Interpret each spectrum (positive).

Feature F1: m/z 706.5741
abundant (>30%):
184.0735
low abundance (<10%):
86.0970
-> Likely formula C39H80NO7P ([M+H]+, ion C39H81NO7P+). (p = 0.89). RT 581 s. CE 25.
Peaks:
- 184.0735 C5H15NO4P+

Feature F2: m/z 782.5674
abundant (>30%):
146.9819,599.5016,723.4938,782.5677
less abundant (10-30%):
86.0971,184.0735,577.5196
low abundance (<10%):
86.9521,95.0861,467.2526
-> Tentative composition C42H82NNaO8P+. Class: Glycerophospholipids. (p = 0.85). RT 580 s. CE 25.
Peaks:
- 86.0971 C5H12N+
- 146.9819 C2H5NaO4P+
- 577.5196 C35H70NaO4+
- 782.5677 C42H82NNaO8P+ precursor

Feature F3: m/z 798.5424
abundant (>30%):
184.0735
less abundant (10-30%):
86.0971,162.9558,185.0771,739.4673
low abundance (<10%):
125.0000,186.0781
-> Likely formula C42H82NO8P ([M+K]+, ion C42H82KNO8P+). Class: Glycerophospholipids. (p = 0.89). RT 583 s. CE 25.
Peaks:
- 86.0971 C5H12N+
- 162.9558 C2H5KO4P+

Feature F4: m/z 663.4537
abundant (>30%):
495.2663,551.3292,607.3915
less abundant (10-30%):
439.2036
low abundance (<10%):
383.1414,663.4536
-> Likely Tris(2,4-di-tert-butylphenyl)phosphate, CC(C)(C)c1ccc(OP(=O)(Oc2ccc(C(C)(C)C)cc2C(C)(C)C)Oc2ccc(C(C)(C)C)cc2C(C)(C)C)c(C(C)(C)C)c1 (C42H63O4P, [M+H]+). RT 582 s. CE 25.

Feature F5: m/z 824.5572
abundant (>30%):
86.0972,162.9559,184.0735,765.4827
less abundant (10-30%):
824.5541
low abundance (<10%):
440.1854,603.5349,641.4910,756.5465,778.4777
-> Likely the lipid PC 36:2 (C44H84NO8P, [M+K]+). Another ion of the same compound would help confirm this. (p = 0.89). RT 588 s. CE 25.
Peaks:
- 86.0972 C5H12N+
- 162.9559 C2H5KO4P+
- 824.5541 C44H84KNO8P+ precursor

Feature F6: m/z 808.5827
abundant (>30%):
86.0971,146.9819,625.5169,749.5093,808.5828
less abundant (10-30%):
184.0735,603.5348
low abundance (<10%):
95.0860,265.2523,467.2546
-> Likely formula C44H84NO8P ([M+Na]+, ion C44H84NNaO8P+). (p = 0.72). RT 583 s. CE 25.
Peaks:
- 86.0971 C5H12N+
- 146.9819 C2H5NaO4P+
- 467.2546 C23H41NaO6P+
- 603.5348 C37H72NaO4+
- 808.5828 C44H84NNaO8P+ precursor

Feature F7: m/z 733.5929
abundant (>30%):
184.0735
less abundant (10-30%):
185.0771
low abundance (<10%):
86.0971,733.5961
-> [M+H]+ of PC O-33:1, C41H82NO7P. What was isolated is the M+1 isotope of that ion. (p = 0.90). RT 579 s. CE 25.

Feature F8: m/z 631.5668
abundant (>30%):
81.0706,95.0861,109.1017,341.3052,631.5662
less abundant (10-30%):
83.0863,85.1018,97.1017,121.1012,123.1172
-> The ion is C41H75O4+. (p = 1.00). RT 578 s. CE 25.
Peaks:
- 81.0706 C6H9+
- 83.0863 C6H11+
- 85.1018 C6H13+
- 95.0861 C7H11+
- 97.1017 C7H13+
- 109.1017 C8H13+
- 121.1012 C9H13+
- 123.1172 C9H15+
- 631.5662 C41H75O4+ precursor

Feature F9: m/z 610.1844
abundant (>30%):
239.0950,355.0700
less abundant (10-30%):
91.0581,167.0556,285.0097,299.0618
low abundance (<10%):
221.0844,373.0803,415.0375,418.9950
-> Reads as siloxane background ion. (p = 0.95). RT 579 s. CE 25.

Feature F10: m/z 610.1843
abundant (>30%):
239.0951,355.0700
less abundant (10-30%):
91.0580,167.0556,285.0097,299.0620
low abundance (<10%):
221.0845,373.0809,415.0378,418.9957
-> Reads as siloxane background ion. (p = 0.95). RT 587 s. CE 25.

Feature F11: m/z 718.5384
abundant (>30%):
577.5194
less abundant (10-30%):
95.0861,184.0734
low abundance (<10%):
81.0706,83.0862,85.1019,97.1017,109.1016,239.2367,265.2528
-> The ion is C39H77NO8P+. RT 591 s. CE 25.

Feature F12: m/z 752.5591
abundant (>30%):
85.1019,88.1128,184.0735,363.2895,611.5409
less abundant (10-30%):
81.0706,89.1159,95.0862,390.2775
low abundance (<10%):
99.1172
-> Tentative composition C43H79NO7P+. Class: Glycerophospholipids. (p = 0.70). RT 587 s. CE 25.
Peaks:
- 81.0706 C6H9+
- 85.1019 C6H13+
- 88.1128 C5H14N+
- 95.0862 C7H11+
- 99.1172 C7H15+
- 184.0735 C5H15NO4P+
- 390.2775 C20H41NO4P+
- 611.5409 C41H71O3+ (loss of C2H8NO4P)

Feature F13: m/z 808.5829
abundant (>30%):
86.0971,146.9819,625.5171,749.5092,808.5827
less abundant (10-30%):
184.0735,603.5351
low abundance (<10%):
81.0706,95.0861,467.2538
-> Likely formula C44H84NO8P ([M+Na]+, ion C44H84NNaO8P+). (p = 0.72). RT 591 s. CE 25.
Peaks:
- 86.0971 C5H12N+
- 146.9819 C2H5NaO4P+
- 603.5351 C37H72NaO4+
- 808.5827 C44H84NNaO8P+ precursor

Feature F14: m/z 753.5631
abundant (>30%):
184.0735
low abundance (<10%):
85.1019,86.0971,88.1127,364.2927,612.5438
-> Likely the lipid PE O-38:5 (C43H78NO7P, [M+H]+). What was isolated is the M+1 isotope of that ion. (p = 0.86) The spectrum may be mixed. RT 589 s. CE 25.

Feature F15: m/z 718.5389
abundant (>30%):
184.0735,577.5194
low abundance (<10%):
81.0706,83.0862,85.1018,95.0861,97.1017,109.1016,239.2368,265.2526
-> The ion is C39H77NO8P+. RT 584 s. CE 25.

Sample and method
Acquired on: Thermo Q Exactive Orbitrap
Method: positive ion mode
Run type: pooled QC
Sample metadata: material: Renal cancer cells (RCC4); sample source: Renal cancer cells (RCC4) Factor Value[Ion; chromatography: Reversed phase; ACQUITY UPLC CSH C18 (150 x 2.1mm,1.7um)
Data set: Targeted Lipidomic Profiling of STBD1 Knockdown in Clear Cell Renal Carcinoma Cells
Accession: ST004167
